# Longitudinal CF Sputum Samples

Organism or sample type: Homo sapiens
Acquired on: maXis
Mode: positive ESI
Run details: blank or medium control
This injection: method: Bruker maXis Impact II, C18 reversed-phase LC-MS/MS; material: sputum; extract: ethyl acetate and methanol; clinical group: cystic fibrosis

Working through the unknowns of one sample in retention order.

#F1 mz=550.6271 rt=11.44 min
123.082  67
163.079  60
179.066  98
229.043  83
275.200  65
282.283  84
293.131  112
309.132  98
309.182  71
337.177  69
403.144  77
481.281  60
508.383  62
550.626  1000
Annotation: Ion formula probably C38H80N+.

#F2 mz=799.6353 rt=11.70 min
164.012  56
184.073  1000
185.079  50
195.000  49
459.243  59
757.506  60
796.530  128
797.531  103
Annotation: Tentatively the lipid PC O-38:3 (C46H88NO7P, [M+H]+). The selected precursor is its M+1 isotope peak.

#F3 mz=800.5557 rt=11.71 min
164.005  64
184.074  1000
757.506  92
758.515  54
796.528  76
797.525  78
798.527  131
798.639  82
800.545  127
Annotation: Tentatively the lipid PC 34:0 (C42H84NO8P, [M+K]+). Another ion of the same compound would help confirm this.
Peak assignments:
  757.506 C40H79KO8P+ (loss of C2H5N)
